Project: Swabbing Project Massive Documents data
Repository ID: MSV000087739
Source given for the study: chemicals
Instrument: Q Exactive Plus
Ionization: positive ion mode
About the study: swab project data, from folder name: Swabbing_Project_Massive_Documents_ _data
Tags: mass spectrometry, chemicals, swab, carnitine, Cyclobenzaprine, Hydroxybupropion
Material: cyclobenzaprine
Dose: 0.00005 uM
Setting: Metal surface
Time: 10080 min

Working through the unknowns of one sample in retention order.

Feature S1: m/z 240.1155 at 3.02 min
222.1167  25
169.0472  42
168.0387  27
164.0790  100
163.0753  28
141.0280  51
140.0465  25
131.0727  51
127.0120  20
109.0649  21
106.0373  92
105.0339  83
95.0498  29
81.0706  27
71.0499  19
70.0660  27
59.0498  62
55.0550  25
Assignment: Low-mass fragments fit 95.0498 C6H7O+, 81.0706 C6H9+, 71.0499 C4H7O+, 70.0660 C4H8N+, 59.0498 C3H7O+, 55.0550 C4H7+. Often a marker: 70.0660 (proline immonium); isomers are possible.

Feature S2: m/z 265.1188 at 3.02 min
247.1324  13
235.0966  9
217.0858  56
205.0859  87 [C12H13O3+ (loss of CH4N2O)]
203.0702  18 [C12H11O3+ (loss of CH6N2O)]
191.0701  9 [C11H11O3+ (loss of C2H6N2O)]
190.0624  35 [C11H10O3+•]
175.0753  11 [C11H11O2+ (loss of C2H6N2O2)]
173.0597  100 [C11H9O2+ (loss of C2H8N2O2)]
159.0805  10 [C11H11O+]
156.0569  18 [C11H8O+•]
155.0602  10 [C10H7N2+]
145.0648  83 [C10H9O+]
117.0701  41 [C9H9+]
115.0545  19 [C9H7+]
99.0445  13 [C5H7O2+]
93.0703  10 [C7H9+]
91.0546  8 [C7H7+]
Assignment: C13H17N2O4+; most likely C13H16N2O4 as [M+H]+. No structure assigned. (p = 0.75)

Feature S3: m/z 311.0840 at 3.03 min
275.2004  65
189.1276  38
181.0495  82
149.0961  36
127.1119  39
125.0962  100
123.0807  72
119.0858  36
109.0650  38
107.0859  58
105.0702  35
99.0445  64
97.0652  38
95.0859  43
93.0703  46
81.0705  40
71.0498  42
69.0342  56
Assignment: Low-mass fragments fit 119.0858 C9H11+, 107.0859 C8H11+, 105.0702 C8H9+, 95.0859 C7H11+, 93.0703 C7H9+, 81.0705 C6H9+, 71.0498 C4H7O+, 69.0342 C4H5O+.

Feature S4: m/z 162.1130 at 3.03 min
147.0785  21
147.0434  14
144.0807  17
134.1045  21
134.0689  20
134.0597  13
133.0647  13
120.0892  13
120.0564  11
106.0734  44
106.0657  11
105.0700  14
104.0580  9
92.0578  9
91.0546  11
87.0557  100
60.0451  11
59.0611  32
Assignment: Composition C7H16NO3+; not identified further. Some main peaks are unassigned, so the spectrum may be mixed.

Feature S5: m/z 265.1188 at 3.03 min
247.1321  22
217.0859  52
205.0860  96 [C12H13O3+ (loss of CH4N2O)]
203.0704  22 [C12H11O3+ (loss of CH6N2O)]
191.0704  17 [C11H11O3+ (loss of C2H6N2O)]
190.0625  32 [C11H10O3+•]
175.0753  17 [C11H11O2+ (loss of C2H6N2O2)]
173.0598  100 [C11H9O2+ (loss of C2H8N2O2)]
159.0806  15 [C11H11O+]
156.0571  18 [C11H8O+•]
145.0649  88 [C10H9O+]
121.0288  16 [C7H5O2+]
117.0701  41 [C9H9+]
115.0545  21 [C9H7+]
105.0703  16 [C8H9+]
99.0445  23 [C5H7O2+]
95.0495  17 [C6H7O+]
93.0704  19 [C7H9+]
Assignment: Tentative composition C13H17N2O4+. (p = 0.60)

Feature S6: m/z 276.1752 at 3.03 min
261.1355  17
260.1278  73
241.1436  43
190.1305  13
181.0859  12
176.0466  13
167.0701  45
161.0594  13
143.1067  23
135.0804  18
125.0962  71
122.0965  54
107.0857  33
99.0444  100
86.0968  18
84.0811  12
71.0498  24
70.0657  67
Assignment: Tentative composition C20H22N+. The call may need more than this one scan.

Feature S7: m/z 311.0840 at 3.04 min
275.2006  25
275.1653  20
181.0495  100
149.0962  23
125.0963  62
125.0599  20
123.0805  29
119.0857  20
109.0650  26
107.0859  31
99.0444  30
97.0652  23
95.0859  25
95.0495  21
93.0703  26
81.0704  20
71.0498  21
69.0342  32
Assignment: Low-mass fragments fit 119.0857 C9H11+, 107.0859 C8H11+, 95.0859 C7H11+, 93.0703 C7H9+, 81.0704 C6H9+, 71.0498 C4H7O+, 69.0342 C4H5O+.

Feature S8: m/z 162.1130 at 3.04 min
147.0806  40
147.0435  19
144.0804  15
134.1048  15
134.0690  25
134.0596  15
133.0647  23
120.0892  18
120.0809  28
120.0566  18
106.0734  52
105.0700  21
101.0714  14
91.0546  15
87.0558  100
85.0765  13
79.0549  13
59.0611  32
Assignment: Composition C7H16NO3+; not identified further. Some main peaks are unassigned, so the spectrum may be mixed.

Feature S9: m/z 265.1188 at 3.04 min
247.1320  68
217.0858  61
205.1222  49
205.0858  92 [C12H13O3+ (loss of CH4N2O)]
191.0704  41 [C11H11O3+ (loss of C2H6N2O)]
190.0624  36 [C11H10O3+•]
173.0597  100 [C11H9O2+ (loss of C2H8N2O2)]
147.0805  42 [C10H11O+]
145.0648  89 [C10H9O+]
121.0285  45 [C7H5O2+]
119.0858  46 [C9H11+]
117.0700  57 [C9H9+]
109.0651  42 [C7H9O+]
105.0702  46 [C8H9+]
99.0445  79 [C5H7O2+]
95.0495  47 [C6H7O+]
93.0703  57 [C7H9+]
85.0653  44 [C5H9O+]
Assignment: Tentative composition C13H17N2O4+. (p = 0.60)

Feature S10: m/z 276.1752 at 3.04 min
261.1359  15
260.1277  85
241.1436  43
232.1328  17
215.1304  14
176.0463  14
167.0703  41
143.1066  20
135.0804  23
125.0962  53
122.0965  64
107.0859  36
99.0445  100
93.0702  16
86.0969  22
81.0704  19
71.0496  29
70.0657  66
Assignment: Low-mass fragments fit 93.0702 C7H9+, 86.0969 C5H12N+, 81.0704 C6H9+, 70.0657 C4H8N+. Often a marker: 86.0969 (leucine or isoleucine immonium), 70.0657 (proline immonium); isomers are possible.

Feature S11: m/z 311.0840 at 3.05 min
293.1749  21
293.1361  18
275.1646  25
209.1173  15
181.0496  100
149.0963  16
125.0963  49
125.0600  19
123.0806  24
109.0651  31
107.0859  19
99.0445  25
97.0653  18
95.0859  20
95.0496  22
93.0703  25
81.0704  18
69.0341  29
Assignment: Low-mass fragments fit 107.0859 C8H11+, 95.0859 C7H11+, 93.0703 C7H9+, 81.0704 C6H9+, 69.0341 C4H5O+.

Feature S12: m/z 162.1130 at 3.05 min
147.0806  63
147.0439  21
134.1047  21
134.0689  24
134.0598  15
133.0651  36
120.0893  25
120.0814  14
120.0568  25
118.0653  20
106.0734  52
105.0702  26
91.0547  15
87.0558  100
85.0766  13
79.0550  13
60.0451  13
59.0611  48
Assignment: Composition C7H16NO3+; not identified further. Some main peaks are unassigned, so the spectrum may be mixed.

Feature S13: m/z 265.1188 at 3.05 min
247.1321  61
205.1221  59
205.0858  36 [C12H13O3+ (loss of CH4N2O)]
191.0703  37 [C11H11O3+ (loss of C2H6N2O)]
173.0597  44 [C11H9O2+ (loss of C2H8N2O2)]
145.0648  40 [C10H9O+]
135.0805  37 [C9H11O+]
123.0806  41 [C8H11O+]
121.1013  43 [C9H13+]
121.0286  37 [C7H5O2+]
119.0858  44 [C9H11+]
109.0651  38 [C7H9O+]
105.0702  38 [C8H9+]
99.0445  100 [C5H7O2+]
95.0496  35 [C6H7O+]
93.0703  69 [C7H9+ from *Cc1ccccc1]
85.0653  59 [C5H9O+]
81.0705  36 [C6H9+]
Assignment: Likely Phenylacetylglutamine, NC(=O)CCC(NC(=O)Cc1ccccc1)C(=O)O (C13H16N2O4, [M+H]+). Likely class: Carboxylic acids and derivatives. This scan alone may not settle the call. (p = 0.75).
Possible structures for C13H16N2O4 [M+H]+ (probability): 0.75 Phenylacetylglutamine, NC(=O)CCC(NC(=O)Cc1ccccc1)C(=O)O; 0.25 something else

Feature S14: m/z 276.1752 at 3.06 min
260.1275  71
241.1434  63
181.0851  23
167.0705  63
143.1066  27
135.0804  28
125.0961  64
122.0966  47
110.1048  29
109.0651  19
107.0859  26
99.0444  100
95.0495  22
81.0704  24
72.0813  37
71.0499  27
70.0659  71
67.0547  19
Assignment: Low-mass fragments fit 81.0704 C6H9+, 72.0813 C4H10N+, 71.0499 C4H7O+, 70.0659 C4H8N+, 67.0547 C5H7+. Often a marker: 70.0659 (proline immonium); isomers are possible.

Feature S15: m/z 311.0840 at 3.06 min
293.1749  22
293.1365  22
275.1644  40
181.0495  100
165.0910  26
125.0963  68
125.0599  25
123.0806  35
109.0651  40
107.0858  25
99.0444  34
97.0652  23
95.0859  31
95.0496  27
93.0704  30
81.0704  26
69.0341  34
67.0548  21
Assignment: Low-mass fragments fit 107.0858 C8H11+, 95.0859 C7H11+, 93.0704 C7H9+, 81.0704 C6H9+, 69.0341 C4H5O+, 67.0548 C5H7+.
